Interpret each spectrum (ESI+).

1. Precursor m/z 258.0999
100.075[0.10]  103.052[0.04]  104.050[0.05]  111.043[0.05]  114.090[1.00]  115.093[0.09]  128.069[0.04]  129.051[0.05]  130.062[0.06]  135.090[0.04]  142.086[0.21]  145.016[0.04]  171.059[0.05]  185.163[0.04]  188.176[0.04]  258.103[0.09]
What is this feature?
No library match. No confident formula. Retention 3.9 min.

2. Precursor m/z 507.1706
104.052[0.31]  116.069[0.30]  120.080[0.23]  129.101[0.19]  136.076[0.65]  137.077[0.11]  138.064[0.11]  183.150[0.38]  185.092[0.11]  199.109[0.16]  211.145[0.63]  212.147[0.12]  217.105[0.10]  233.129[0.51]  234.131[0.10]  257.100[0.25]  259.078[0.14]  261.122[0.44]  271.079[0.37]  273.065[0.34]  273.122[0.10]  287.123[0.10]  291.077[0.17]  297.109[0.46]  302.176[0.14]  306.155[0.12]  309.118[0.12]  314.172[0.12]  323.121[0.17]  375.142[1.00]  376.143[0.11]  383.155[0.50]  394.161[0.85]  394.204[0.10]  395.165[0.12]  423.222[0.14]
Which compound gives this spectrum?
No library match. Tentative formulas, best first: C25H28N2NaO8+, score 0.17; C22H27N4O10+, score 0.09. Fragments with one fitting formula: 116.069 C5H10NO2+. Retention 3.9 min.

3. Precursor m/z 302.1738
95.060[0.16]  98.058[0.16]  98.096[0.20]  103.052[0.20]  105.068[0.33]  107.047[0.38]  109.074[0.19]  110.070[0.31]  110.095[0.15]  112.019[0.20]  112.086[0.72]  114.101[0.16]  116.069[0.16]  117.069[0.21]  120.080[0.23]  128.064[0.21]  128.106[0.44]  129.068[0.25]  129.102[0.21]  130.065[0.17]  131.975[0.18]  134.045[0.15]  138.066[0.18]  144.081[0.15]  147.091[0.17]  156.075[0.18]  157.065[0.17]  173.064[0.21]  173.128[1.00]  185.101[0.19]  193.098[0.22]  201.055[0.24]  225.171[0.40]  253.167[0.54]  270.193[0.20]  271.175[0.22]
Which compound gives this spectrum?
Tentative composition C18H24NO3+. Confidence 0.61. Retention 3.9 min.
Assigned peaks: 98.058 C5H8NO+; 98.096 C6H12N+; 103.052 C8H7+; 105.068 C8H9+; 107.047 C7H7O+; 110.095 C7H12N+; 116.069 C5H10NO2+; 117.069 C9H9+; 120.080 C8H10N+; 128.106 C7H14NO+; 129.068 C10H9+; 130.065 C9H8N+; 144.081 C10H10N+; 157.065 C11H9O+; 201.055 C12H9O3+

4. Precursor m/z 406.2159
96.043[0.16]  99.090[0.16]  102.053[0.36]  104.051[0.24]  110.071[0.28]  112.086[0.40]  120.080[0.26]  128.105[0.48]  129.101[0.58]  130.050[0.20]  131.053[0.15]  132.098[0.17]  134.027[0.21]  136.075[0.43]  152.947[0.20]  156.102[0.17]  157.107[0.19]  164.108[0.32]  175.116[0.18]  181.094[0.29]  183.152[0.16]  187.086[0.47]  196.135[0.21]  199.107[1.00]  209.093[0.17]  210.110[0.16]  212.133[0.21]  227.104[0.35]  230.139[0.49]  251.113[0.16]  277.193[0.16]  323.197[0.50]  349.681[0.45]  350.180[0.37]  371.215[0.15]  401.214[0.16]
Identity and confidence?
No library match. No confident formula. Fragments with one fitting formula: 102.053 C4H8NO2+, 99.090 C5H11N2+. Retention 3.6 min.

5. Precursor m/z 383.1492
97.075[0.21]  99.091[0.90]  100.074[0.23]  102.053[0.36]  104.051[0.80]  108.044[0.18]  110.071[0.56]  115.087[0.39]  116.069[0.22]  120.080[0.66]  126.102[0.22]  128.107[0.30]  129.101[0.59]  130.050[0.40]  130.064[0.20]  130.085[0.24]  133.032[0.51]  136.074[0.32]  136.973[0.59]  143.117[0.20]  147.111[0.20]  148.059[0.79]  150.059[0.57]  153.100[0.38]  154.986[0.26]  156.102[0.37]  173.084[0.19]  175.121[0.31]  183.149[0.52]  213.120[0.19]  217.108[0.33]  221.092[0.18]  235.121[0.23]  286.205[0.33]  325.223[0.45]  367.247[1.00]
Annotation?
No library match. No confident formula. Fragments with one fitting formula: 147.111 C6H15N2O2+, 116.069 C5H10NO2+, 115.087 C5H11N2O+, 102.053 C4H8NO2+, 99.091 C5H11N2+. Retention 3.8 min.

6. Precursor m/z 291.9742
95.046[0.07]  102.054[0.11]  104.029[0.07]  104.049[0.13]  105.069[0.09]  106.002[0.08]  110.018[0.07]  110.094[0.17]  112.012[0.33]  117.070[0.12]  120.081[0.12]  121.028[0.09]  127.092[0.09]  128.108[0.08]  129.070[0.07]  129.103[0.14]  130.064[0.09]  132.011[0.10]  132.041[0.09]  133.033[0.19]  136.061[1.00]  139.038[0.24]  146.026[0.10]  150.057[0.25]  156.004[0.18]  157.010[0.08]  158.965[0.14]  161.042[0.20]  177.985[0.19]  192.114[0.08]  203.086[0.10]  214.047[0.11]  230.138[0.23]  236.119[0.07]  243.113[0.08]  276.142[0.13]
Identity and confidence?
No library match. No confident formula. Retention 1.6 min.

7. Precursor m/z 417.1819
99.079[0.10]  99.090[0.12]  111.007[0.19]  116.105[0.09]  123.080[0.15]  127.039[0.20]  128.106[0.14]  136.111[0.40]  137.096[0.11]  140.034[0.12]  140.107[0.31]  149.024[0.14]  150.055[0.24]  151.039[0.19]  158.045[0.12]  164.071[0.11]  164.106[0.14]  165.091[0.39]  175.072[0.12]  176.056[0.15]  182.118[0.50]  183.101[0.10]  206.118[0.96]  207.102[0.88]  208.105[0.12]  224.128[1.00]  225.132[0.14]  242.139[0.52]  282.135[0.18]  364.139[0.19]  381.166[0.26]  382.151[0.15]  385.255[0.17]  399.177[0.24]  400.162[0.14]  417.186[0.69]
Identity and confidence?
Tentative composition C18H29N2O9+. Confidence 0.78. Retention 3.6 min.
Assigned peaks: 99.079 C6H11O+; 99.090 C5H11N2+; 111.007 C5H3O3+; 116.105 C6H14NO+; 123.080 C8H11O+; 127.039 C6H7O3+; 128.106 C7H14NO+; 136.111 C9H14N+; 137.096 C9H13O+; 140.034 C6H6NO3+; 140.107 C8H14NO+; 149.024 C8H5O3+; 150.055 C8H8NO2+; 151.039 C8H7O3+; 158.045 C6H8NO4+; 164.071 C9H10NO2+; 164.106 C10H14NO+; 165.091 C10H13O2+; 175.072 C6H11N2O4+; 176.056 C6H10NO5+; 182.118 C10H16NO2+; 183.101 C10H15O3+; 206.118 C12H16NO2+; 207.102 C12H15O3+; 224.128 C12H18NO3+; 242.139 C12H20NO4+; 364.139 C18H22NO7+ (loss of 2 H2O + NH3); 381.166 C18H25N2O7+ (loss of 2 H2O); 382.151 C18H24NO8+ (loss of H2O + NH3); 399.177 C18H27N2O8+ (loss of H2O); 400.162 C18H26NO9+ (loss of NH3); 417.186 C18H29N2O9+ precursor

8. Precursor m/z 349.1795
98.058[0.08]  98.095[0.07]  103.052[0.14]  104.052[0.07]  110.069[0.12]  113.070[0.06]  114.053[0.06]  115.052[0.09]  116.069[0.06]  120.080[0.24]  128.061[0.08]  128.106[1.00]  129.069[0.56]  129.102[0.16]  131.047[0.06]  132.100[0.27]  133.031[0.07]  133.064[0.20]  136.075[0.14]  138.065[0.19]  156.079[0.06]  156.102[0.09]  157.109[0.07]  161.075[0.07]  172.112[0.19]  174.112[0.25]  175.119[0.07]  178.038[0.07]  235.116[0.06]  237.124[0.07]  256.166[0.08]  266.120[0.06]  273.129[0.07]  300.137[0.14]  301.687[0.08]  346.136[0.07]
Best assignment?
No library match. No confident formula. Fragments with one fitting formula: 116.069 C5H10NO2+, 98.095 C6H12N+. Retention 4.0 min.

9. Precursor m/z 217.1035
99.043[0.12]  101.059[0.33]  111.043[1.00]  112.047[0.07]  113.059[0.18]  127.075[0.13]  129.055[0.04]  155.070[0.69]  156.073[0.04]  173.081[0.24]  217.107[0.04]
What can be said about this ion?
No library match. Tentative formulas, best first: C10H17O5+, score 0.21. Retention 3.7 min.

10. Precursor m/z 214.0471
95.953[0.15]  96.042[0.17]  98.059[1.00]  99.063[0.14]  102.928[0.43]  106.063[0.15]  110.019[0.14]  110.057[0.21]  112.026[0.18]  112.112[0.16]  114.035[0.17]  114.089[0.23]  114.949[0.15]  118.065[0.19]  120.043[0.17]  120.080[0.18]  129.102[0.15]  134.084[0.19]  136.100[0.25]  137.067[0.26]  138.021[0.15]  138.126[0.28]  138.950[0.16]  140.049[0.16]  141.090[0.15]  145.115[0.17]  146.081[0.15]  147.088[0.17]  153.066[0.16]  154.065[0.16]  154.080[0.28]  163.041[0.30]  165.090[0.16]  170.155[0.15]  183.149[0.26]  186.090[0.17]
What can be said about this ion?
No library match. No confident formula. Mass differences fit C2H2O3 to 140.049. Retention 1.7 min.

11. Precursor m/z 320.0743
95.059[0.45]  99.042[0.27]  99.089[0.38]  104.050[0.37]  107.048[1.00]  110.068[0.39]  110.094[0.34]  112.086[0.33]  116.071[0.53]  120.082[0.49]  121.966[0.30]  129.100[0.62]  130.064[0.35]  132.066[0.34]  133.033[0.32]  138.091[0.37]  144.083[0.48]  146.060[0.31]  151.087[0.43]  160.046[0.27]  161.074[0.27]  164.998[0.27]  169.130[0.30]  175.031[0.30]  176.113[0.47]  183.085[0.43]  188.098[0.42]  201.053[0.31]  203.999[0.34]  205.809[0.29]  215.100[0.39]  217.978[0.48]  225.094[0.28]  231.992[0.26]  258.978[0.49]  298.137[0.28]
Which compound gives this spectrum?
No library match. No confident formula. Fragments with one fitting formula: 116.071 C5H10NO2+, 99.089 C5H11N2+. Retention 1.7 min.

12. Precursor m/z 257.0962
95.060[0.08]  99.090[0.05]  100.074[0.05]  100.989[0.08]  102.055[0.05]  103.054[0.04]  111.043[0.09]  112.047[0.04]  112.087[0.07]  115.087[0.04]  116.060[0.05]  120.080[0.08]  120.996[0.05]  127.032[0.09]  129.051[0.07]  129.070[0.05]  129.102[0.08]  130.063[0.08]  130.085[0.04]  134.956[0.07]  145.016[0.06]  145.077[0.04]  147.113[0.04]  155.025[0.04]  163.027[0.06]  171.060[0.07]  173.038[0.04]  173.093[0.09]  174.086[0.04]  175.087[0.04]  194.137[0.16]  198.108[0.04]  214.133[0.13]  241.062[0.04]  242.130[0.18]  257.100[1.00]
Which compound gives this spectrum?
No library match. No confident formula. Fragments with one fitting formula: 115.087 C5H11N2O+, 102.055 C4H8NO2+, 99.090 C5H11N2+. Retention 3.6 min.

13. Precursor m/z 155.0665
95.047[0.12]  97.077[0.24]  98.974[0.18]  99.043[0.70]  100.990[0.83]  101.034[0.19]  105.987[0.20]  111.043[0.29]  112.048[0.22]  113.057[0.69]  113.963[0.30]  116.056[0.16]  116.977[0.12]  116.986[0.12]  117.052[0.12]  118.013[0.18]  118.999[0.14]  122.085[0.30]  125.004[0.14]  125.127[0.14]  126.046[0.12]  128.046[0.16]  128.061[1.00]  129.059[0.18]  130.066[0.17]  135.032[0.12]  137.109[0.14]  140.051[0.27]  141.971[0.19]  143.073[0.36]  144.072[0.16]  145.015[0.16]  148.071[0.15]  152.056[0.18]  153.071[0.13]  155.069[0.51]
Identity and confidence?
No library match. No confident formula. Mass differences fit C2H2O to 113.057, 3 H2O to 101.034, C2H4O2 to 95.047. Fragments with one fitting formula: 117.052 C5H9O3+. Retention 3.8 min.

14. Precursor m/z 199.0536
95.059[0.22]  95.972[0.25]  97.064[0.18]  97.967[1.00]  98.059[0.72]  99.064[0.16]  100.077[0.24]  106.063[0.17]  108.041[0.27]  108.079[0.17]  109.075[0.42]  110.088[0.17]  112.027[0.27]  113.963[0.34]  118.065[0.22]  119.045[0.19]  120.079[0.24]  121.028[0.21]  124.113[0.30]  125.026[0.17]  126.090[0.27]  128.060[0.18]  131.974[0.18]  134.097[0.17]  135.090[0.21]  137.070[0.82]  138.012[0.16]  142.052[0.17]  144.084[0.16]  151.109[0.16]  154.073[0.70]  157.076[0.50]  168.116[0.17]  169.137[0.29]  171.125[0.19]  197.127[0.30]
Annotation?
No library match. Tentative formulas, best first: C8H11N2O2S+, score 0.20. Fragments with one fitting formula: 100.077 C5H10NO+. Retention 1.8 min.

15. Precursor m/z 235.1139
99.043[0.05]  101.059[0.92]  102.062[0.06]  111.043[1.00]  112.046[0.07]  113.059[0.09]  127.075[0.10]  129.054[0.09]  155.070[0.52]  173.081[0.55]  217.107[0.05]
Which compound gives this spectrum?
Tentative composition C9H16N4NaO2+. Another ion of the same compound would help confirm this. Confidence 0.60. Retention 3.8 min.
Assigned peaks: 101.059 C5H9O2+; 111.043 C6H7O2+; 113.059 C6H9O2+; 127.075 C7H11O2+; 217.107 C9H14N4NaO+ (loss of H2O)

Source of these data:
Organism or sample type: Photorhabdus or Xenorhabdus
Acquired on: impact
Preparation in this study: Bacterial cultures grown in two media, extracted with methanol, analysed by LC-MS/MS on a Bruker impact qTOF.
Material: bacterial culture extract
Method: Bruker impact qTOF LC-MS/MS
Extract: methanol
Study: PhotoXeno Thai screen
Accession: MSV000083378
